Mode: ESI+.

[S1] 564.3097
104.1060 72 C5H14NO+
109.0610 11 C5H10NaO+
127.0451 12
136.0858 11
146.9792 20
158.9649 13
184.0716 11
209.1089 9
226.9460 13
253.1428 11
321.0114 9
327.9555 10
336.8018 9
341.1729 12
357.0691 13
357.2572 10
359.1933 9
360.2729 16
381.2384 28
383.2638 11
408.9112 11
429.0916 12
468.5425 14
505.2334 100 C25H39NaO7P+ (loss of C3H9N)
506.2367 42
506.7176 9
561.4025 14
564.3041 11 C28H48NNaO7P+ precursor
Annotation: Likely the lipid LPC 20:5 (C28H48NO7P, [M+Na]+). RT 350 s.

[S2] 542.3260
104.1078 16 C5H14NO+
127.0744 10 C7H11O2+
131.0855 11 C10H11+
142.9425 9
164.9319 9
181.0253 18 C5H10O5P+
184.0735 100
185.0763 13
211.1315 10 C12H19O3+
258.1017 10
264.9753 11
312.9472 10
313.9620 12
334.8906 12
340.0603 11
346.1873 9
359.0504 9
363.1273 10
366.0952 10
367.8223 10
389.1858 9
413.2413 9 C22H38O5P+ (loss of C6H11NO2)
423.0491 10
462.9937 9
481.2280 14
482.2217 12
499.3752 10
525.3165 9
Annotation: Tentatively the lipid LPC 20:5 (C28H48NO7P, [M+H]+). RT 351 s.

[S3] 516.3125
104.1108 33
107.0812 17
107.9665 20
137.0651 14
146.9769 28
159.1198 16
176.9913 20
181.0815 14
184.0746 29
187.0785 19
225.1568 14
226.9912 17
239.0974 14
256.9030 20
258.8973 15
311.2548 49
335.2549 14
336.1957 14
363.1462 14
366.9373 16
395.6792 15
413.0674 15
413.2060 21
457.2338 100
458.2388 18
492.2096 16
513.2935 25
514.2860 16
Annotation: Tentatively the lipid LPC 18:4 (C26H46NO7P, [M+H]+). RT 351 s.

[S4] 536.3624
104.1075 52 C5H14NO+
109.0631 16 C7H9O+
112.0470 16
132.1007 41 C6H14NO2+
161.0949 16 C11H13O+
163.9772 11
193.0845 12 C11H13O3+
207.1022 14 C12H15O3+
236.2040 15
240.1200 11
264.0526 12 C12H10NO6+
265.1598 17 C19H21O+
271.1105 16 C20H15O+
277.1803 15 C17H25O3+
291.1458 17
292.8837 13
305.1450 11
328.2260 12 C21H30NO2+
340.0490 15
365.2767 13
403.1885 13
404.9247 15
468.8012 14
517.3185 15
519.2260 13
534.3477 23
534.4327 11
536.3592 100 C30H50NO7+ precursor
Annotation: [M+H]+ of C30H49NO7; a weak lead is LDGCC 20:5, CCC=CCC=CCC=CCC=CCC=CCCCC(=O)OCC(O)COC(OCC[N+](C)(C)C)C(=O)[O-] or something close to it. A better scan would help confirm this. RT 356 s.
Structure candidates for C30H49NO7 [M+H]+, most likely first: LDGCC 20:5, CCC=CCC=CCC=CCC=CCC=CCCCC(=O)OCC(O)COC(OCC[N+](C)(C)C)C(=O)[O-], p=12%; other, p=88%

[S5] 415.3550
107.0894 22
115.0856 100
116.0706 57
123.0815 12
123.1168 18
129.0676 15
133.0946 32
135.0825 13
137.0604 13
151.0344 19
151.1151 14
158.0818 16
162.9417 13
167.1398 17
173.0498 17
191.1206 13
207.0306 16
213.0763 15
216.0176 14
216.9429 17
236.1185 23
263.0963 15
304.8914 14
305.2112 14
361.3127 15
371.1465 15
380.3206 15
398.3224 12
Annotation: Ion formula probably C23H47N2O4+. Much of the strong signal is not assigned to this ion. RT 357 s.

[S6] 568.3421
107.0873 7
124.9987 8 C2H6O4P+
137.0930 7
146.9795 7
158.9951 7
181.0332 6
184.0718 100 C5H15NO4P+
185.0766 10
186.0837 7
192.1426 7
198.9722 6
210.1867 8 C13H24NO+
226.9529 8
235.1194 6
258.1020 7
291.2239 10
300.9804 7
313.1653 6
320.1456 6
345.1029 7
347.2173 7 C21H31O4+
361.2748 13 C23H37O3+
374.1854 8
433.0503 7
445.8499 7
449.1380 7
507.2619 6
508.2497 11
Annotation: Ion formula probably C30H51NO7P+. RT 361 s.

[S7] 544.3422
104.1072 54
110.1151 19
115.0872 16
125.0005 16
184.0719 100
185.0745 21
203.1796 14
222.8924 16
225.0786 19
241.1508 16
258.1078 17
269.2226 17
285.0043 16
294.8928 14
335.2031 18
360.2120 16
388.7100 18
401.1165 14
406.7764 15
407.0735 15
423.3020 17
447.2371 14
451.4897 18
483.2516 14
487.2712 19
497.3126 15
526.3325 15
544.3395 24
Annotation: Ion formula probably C28H51NO7P+. RT 367 s.

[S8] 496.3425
104.1075 10 C5H14NO+
107.9662 7
119.0869 9 C9H11+
139.1110 6 C9H15O+
145.0961 7
184.0712 100 C5H15NO4P+
185.0737 15
194.9998 6
220.9296 7
236.1501 6
239.2352 7 C16H31O+
241.2433 6
254.2518 6
256.1881 8 C14H26NO3+
257.2468 7 C16H33O2+
269.0396 7
296.9193 8
301.1455 6
311.0620 9
313.2668 6
362.8721 7
377.0737 8
391.2972 6 C21H44O4P+ (loss of C3H7NO3)
396.8745 6
407.2614 11
480.3718 7
493.2463 8
494.2723 7
Annotation: Ion formula probably C24H51NO7P+. Class: Glycerophospholipids. RT 368 s.

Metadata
Organism listed for the study: Scleractinia
MS platform: maXis
Preparation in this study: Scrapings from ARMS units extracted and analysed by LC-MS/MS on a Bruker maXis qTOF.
Sample: setting: coral reef with pH gradient, Papua New Guinea; material: ARMS unit scrapings; method: maXis qTOF LC-MS
Title: Papua New Guinea pH gradient ARMS
